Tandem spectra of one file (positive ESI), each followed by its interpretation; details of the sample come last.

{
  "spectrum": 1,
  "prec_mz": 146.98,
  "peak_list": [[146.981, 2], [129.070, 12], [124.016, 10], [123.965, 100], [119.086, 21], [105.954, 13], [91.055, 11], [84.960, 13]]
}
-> Likely inorganic or metal-containing ion. A better scan would help confirm this. RT 252 s.

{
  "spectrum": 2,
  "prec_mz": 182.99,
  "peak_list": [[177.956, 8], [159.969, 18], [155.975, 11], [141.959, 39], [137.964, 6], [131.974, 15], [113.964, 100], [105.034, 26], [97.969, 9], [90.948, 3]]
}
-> Likely inorganic or metal-containing ion. RT 253 s.

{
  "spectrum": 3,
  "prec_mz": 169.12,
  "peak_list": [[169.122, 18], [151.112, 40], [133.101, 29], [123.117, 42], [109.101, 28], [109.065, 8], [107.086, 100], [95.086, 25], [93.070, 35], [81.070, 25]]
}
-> By mass alone: 95.086 C7H11+. No confident formula. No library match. RT 253 s.

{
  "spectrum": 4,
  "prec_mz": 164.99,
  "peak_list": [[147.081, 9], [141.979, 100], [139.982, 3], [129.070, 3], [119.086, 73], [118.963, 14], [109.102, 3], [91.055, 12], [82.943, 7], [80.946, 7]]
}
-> Likely inorganic or metal-containing ion. A better scan would help confirm this. RT 255 s.

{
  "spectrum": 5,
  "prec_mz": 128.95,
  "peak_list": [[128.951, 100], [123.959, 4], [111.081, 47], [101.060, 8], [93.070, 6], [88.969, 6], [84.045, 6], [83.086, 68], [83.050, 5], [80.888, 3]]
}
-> No confident formula. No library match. RT 256 s.

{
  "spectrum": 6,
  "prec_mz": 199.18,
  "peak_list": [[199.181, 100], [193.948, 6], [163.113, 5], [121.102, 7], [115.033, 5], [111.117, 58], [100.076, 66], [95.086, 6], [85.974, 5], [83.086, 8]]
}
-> By mass alone: 111.117 C8H15+, 95.086 C7H11+, 83.086 C6H11+. No confident formula. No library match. RT 258 s.

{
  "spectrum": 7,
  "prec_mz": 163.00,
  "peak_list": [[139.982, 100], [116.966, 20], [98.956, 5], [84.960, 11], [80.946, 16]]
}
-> Likely inorganic or metal-containing ion. RT 260 s.

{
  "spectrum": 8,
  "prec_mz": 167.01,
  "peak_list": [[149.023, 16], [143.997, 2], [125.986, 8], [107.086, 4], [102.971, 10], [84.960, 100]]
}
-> Likely inorganic or metal-containing ion. RT 261 s.

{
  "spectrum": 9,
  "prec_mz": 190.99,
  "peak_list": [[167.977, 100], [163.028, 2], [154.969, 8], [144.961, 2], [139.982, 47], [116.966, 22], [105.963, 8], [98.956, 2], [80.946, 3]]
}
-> Likely inorganic or metal-containing ion. RT 264 s.

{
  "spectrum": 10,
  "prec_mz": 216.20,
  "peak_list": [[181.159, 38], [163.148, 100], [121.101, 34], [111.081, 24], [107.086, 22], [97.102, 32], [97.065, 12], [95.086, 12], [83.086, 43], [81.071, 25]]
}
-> No confident formula. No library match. RT 265 s.

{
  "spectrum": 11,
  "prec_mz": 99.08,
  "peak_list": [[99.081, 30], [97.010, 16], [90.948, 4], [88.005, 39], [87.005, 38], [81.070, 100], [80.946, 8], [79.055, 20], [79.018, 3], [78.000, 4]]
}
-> By mass alone: 81.070 C6H9+. No confident formula. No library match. RT 267 s.

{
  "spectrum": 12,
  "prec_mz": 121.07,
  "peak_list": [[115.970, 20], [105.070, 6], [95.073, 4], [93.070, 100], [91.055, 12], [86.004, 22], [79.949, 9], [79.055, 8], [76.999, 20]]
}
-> No confident formula. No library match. RT 267 s.

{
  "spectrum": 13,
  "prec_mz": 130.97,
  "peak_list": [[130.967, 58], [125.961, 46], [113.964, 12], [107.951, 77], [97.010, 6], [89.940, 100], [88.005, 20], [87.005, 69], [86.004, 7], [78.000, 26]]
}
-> Likely inorganic or metal-containing ion. RT 267 s.

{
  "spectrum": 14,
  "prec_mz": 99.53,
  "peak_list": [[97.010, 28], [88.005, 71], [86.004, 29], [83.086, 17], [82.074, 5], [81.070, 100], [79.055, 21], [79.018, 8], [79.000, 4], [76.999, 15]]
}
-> No confident formula. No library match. RT 268 s.

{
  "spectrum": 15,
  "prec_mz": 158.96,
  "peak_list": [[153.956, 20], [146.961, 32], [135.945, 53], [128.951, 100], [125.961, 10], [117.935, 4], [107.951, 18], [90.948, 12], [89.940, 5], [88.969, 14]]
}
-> Likely inorganic or metal-containing ion. RT 268 s.

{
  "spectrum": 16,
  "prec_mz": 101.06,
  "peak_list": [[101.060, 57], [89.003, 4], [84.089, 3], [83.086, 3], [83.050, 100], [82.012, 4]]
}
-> No confident formula. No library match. RT 269 s.

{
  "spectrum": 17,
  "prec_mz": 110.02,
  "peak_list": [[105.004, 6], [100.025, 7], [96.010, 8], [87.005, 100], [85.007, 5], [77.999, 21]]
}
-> Probably not a sample metabolite as such: magnesium adduct ion, MgC2H4N3O+. RT 270 s.

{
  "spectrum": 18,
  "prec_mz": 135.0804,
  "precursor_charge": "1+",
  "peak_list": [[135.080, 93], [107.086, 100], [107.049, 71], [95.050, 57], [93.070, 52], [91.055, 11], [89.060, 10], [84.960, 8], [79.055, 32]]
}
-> By mass alone: 91.055 C7H7+, 79.055 C6H7+. No confident formula. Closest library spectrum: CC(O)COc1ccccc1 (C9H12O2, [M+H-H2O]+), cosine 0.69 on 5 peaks; too weak to name it. RT 274 s.

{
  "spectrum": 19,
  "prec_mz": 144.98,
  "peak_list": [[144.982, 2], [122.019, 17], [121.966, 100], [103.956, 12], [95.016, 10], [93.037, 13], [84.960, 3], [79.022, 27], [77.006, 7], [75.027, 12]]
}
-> Likely inorganic or metal-containing ion. A better scan would help confirm this. RT 275 s.

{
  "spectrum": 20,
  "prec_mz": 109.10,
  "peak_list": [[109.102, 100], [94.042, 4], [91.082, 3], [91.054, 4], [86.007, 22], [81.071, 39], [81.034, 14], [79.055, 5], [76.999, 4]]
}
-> By mass alone: 81.071 C6H9+, 79.055 C6H7+. No confident formula. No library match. RT 275 s.

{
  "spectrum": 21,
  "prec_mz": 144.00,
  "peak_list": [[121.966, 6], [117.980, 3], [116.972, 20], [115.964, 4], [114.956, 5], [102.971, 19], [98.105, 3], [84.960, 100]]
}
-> Likely inorganic or metal-containing ion. RT 276 s.

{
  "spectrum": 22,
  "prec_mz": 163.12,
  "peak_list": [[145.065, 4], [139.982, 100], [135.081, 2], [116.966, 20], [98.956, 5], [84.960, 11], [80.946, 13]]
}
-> Likely inorganic or metal-containing ion. RT 277 s.

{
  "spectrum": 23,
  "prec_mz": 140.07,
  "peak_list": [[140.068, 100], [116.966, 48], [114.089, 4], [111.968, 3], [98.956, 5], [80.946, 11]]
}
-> Likely inorganic or metal-containing ion. RT 278 s.

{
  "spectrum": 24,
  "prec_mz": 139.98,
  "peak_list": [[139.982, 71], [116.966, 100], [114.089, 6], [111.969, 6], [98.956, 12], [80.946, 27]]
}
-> Likely inorganic or metal-containing ion. RT 279 s.

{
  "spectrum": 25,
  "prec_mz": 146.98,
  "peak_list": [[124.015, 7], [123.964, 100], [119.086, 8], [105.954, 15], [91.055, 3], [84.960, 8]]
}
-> Likely inorganic or metal-containing ion. A better scan would help confirm this. RT 280 s.

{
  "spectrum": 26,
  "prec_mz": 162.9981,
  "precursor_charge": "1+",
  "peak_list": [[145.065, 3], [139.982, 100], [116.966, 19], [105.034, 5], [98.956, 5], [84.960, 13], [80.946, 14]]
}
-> Likely inorganic or metal-containing ion. RT 284 s.

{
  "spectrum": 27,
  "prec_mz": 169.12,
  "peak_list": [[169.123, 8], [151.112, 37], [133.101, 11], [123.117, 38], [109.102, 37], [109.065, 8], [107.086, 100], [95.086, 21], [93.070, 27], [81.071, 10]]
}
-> By mass alone: 95.086 C7H11+. No confident formula. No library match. RT 287 s.

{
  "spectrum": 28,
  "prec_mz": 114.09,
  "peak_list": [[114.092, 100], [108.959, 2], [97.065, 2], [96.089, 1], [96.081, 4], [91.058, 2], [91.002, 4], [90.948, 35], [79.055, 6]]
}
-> By mass alone: 96.081 C6H10N+. No confident formula. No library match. RT 292 s.

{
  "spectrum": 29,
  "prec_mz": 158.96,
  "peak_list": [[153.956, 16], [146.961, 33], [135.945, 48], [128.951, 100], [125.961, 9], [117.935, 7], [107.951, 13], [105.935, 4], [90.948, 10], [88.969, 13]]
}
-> Likely inorganic or metal-containing ion. RT 293 s.

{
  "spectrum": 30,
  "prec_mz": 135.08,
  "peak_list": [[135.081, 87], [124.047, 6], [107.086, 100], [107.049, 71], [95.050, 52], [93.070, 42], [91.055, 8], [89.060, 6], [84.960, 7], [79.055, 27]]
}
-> By mass alone: 93.070 C7H9+, 91.055 C7H7+, 79.055 C6H7+. No confident formula. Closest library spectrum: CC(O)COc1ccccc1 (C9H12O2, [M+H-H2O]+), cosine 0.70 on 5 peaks; too weak to name it. RT 296 s.

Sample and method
MS platform: Q Exactive
Study design: A mixture of 137 standard compounds at equimolar concentration was serially diluted tenfold from 10 uM to 100 pM to build a calibration curve. Each dilution series was injected three times on different days under identical conditions.
Method: Q Exactive
Run type: standard
Material: mixture of 137 standard compounds
Dose: 1 nM
Project: 137 Standarts QE No Background
Accession: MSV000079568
